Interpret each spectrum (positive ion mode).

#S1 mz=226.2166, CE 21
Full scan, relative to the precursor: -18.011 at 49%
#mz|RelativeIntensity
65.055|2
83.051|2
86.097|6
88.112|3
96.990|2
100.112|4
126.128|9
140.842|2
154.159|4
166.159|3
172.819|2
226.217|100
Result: Best ion formula, uncertain: C14H28NO+. Estimated probability 0.68. Retention time: 20.9 min.

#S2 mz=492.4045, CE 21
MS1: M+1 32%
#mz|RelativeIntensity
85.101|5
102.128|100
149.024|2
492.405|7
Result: Best ion formula, uncertain: C30H54NO4+. Estimated probability 0.81. Retention time: 20.9 min.

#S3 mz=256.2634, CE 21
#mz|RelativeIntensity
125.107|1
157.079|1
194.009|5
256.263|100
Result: The ion is C16H34NO+. May be an in-source fragment. The spectrum may be mixed. Retention time: 20.9 min.

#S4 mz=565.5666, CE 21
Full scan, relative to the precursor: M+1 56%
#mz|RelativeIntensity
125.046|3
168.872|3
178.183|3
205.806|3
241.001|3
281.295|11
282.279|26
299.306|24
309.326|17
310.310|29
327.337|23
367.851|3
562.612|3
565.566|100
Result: Likely N-[2-(hexadecanoylamino)ethyl]octadecanamide, CCCCCCCCCCCCCCCCCC(=O)NCCNC(=O)CCCCCCCCCCCCCCC or a close isomer (C36H72N2O2, [M+H]+). Estimated probability 0.72. Retention time: 20.9 min.
Possible structures for C36H72N2O2 [M+H]+ (probability): N-[2-(hexadecanoylamino)ethyl]octadecanamide, CCCCCCCCCCCCCCCCCC(=O)NCCNC(=O)CCCCCCCCCCCCCCC, p=0.72; something else, p=0.28

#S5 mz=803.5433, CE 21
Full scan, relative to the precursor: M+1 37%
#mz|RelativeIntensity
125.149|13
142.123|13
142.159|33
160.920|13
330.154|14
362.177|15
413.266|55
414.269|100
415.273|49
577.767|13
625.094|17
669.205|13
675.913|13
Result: Best ion formula, uncertain: C48H76NaO8+. Some main peaks are unassigned, so the spectrum may be mixed. Retention time: 20.9 min.

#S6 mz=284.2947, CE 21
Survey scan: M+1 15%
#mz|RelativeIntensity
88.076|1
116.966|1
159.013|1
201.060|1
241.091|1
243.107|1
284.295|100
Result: The ion is C18H38NO+. May be an in-source fragment. Retention time: 21.0 min.

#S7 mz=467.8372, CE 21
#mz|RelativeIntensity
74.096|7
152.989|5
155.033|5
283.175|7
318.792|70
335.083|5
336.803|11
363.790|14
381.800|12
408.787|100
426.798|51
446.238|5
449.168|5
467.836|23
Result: Likely inorganic or metal-containing ion. Estimated probability 0.80. Retention time: 21.0 min.

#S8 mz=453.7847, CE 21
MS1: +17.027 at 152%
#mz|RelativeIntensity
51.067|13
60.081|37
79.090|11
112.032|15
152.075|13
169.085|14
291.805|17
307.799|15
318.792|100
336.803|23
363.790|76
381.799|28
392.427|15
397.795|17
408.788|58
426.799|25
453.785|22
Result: Likely inorganic or metal-containing ion. Estimated probability 0.80. Retention time: 21.0 min.

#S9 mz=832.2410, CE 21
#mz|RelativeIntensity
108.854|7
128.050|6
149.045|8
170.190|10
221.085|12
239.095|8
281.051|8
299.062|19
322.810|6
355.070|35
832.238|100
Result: No formula scored well. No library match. Retention time: 21.0 min.

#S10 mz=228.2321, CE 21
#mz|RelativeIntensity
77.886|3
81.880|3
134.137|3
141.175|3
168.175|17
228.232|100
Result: Best ion formula, uncertain: C14H30NO+. Estimated probability 0.89. Retention time: 21.0 min.

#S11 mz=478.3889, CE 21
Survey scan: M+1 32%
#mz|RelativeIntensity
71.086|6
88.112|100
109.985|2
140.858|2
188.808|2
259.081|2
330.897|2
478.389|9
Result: Best ion formula, uncertain: C29H52NO4+. Class: Steroids and steroid derivatives. Estimated probability 0.87. Retention time: 21.0 min.

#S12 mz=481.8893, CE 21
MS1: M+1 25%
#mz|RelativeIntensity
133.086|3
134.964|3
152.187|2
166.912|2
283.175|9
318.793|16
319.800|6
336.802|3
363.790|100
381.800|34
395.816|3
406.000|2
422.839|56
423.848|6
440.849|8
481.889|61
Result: Likely inorganic or metal-containing ion. Estimated probability 0.80. Retention time: 21.0 min.

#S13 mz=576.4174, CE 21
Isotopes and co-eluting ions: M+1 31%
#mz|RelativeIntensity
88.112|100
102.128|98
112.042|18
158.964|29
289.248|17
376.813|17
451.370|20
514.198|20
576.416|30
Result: No formula scored well. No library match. Retention time: 21.0 min.

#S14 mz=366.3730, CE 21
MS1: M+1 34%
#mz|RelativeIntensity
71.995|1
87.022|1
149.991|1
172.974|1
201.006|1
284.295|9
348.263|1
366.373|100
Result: Best ion formula, uncertain: C24H48NO+. Estimated probability 0.88. Retention time: 21.0 min.
Possible structures for C24H47NO [M+H]+ (probability): N-cyclohexyloctadecanamide, CCCCCCCCCCCCCCCCCC(=O)NC1CCCCC1, p=0.12; something else, p=0.88

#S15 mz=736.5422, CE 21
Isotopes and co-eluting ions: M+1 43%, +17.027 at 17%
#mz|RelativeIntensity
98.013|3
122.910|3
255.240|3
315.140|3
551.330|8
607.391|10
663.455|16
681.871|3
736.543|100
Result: Best ion formula, uncertain: C51H71NNaO+. This scan alone may not settle the call. Estimated probability 0.87. Retention time: 21.0 min.

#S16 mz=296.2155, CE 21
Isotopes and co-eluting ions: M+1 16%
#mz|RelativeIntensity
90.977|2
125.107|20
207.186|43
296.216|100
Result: Tentative formulas, best first: C16H30N3S+ (86% of fragment height). Top candidate: [M+H]+ of C16H29N3S. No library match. Retention time: 21.0 min.

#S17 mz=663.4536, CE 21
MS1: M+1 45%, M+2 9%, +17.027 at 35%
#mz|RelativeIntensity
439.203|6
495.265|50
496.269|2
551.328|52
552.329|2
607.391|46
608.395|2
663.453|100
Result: Precursor loses C4H8 to 607.391. [M+H]+ of C42H63O4P, probably Tris(2,4-di-tert-butylphenyl)phosphate, CC(C)(C)c1ccc(OP(=O)(Oc2ccc(C(C)(C)C)cc2C(C)(C)C)Oc2ccc(C(C)(C)C)cc2C(C)(C)C)c(C(C)(C)C)c1. Class: Organic phosphoric acids and derivatives. Estimated probability 0.81. Retention time: 21.0 min.
Possible structures for C42H63O4P [M+H]+ (probability): Tris(2,4-di-tert-butylphenyl)phosphate, CC(C)(C)c1ccc(OP(=O)(Oc2ccc(C(C)(C)C)cc2C(C)(C)C)Oc2ccc(C(C)(C)C)cc2C(C)(C)C)c(C(C)(C)C)c1, p=0.81; something else, p=0.19

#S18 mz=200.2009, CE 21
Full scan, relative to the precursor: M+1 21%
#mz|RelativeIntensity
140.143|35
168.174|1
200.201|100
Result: C12H26NO+; most likely C12H25NO as [M+H]+. No structure assigned. Estimated probability 0.76. Retention time: 21.0 min.

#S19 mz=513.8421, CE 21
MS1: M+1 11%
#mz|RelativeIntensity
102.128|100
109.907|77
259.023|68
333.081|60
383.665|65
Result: Likely inorganic or metal-containing ion. This scan alone may not settle the call. Estimated probability 0.78. Retention time: 21.0 min.

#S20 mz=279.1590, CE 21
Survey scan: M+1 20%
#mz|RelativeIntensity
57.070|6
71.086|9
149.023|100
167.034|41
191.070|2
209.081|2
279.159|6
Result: Tentatively MEHP, CCCCC(CC)COC(=O)c1ccccc1C(=O)O (C16H22O4, [M+H]+). Class: Benzene and substituted derivatives. Estimated probability 0.67. Retention time: 21.0 min.
Possible structures for C16H22O4 [M+H]+ (probability): MEHP, CCCCC(CC)COC(=O)c1ccccc1C(=O)O, p=0.67; Octyl hydrogen phthalate, CCCCCCCCOC(=O)c1ccccc1C(=O)O, p=0.04; something else, p=0.29

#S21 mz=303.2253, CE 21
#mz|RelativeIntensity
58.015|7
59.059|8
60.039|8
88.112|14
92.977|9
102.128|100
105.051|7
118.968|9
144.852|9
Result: No formula scored well. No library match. Retention time: 21.0 min.

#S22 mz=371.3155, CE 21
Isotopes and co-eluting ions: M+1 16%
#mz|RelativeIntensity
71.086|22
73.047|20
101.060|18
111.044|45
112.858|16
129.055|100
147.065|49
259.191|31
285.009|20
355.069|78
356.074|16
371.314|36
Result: [M+H]+ of C22H42O4, probably Di(2-ethylhexyl) adipate, CCCCC(CC)COC(=O)CCCCC(=O)OCC(CC)CCCC. Class: Fatty Acyls. Estimated probability 0.90. Retention time: 21.1 min.
Possible structures for C22H42O4 [M+H]+ (probability): Di(2-ethylhexyl) adipate, CCCCC(CC)COC(=O)CCCCC(=O)OCC(CC)CCCC, p=0.90; Dioctyl adipate, CCCCCCCCOC(=O)CCCCC(=O)OCCCCCCCC, p=0.03; something else, p=0.07

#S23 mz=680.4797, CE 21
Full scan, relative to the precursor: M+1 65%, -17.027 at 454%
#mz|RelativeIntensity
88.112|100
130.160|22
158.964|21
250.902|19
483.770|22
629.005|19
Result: The ion is C42H67NO4P+. Another ion of the same compound would help confirm this. Retention time: 21.1 min.

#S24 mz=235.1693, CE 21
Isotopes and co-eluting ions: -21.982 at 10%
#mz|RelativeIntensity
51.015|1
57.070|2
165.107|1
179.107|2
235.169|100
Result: Precursor loses C4H8 to 179.107. [M+H]+ of C15H22O2; a weak lead is 3,5-Ditert-butyl-4-hydroxybenzaldehyde, CC(C)(C)c1cc(C=O)cc(C(C)(C)C)c1O or something close to it. Estimated probability 0.52. Retention time: 21.1 min.
Possible structures for C15H22O2 [M+H]+ (probability): 3,5-Ditert-butyl-4-hydroxybenzaldehyde, CC(C)(C)c1cc(C=O)cc(C(C)(C)C)c1O, p=0.41; 3,5-Di-tert-butylsalicylaldehyde, CC(C)(C)c1cc(C=O)c(O)c(C(C)(C)C)c1, p=0.08; something else, p=0.51

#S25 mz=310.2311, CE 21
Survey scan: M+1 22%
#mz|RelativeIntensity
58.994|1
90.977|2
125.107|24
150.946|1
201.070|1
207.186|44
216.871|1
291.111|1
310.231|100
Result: Best ion formula, uncertain: C17H32N3S+. Estimated probability 0.56. Retention time: 21.1 min.
Possible structures for C17H31N3S [M+H]+ (probability): N,N'-dicyclohexylthiomorpholine-4-carboximidamide, C1CCC(N=C(NC2CCCCC2)N2CCSCC2)CC1, p=0.46; something else, p=0.54

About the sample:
Organism: Homo sapiens; human cytomegalovirus
MS platform: Thermo Orbitrap Exploris 240
Study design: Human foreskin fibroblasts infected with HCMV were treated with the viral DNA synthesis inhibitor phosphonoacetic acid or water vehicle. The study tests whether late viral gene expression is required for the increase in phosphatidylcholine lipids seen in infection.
Material: cultured primary fibroblast cells
Strain: primary human foreskin fibroblasts (HFF)
Time: 72 hours post infection
Treatment: HCMV infection with vehicle (water)
Method: positive mode, reversed phase C18
Dataset: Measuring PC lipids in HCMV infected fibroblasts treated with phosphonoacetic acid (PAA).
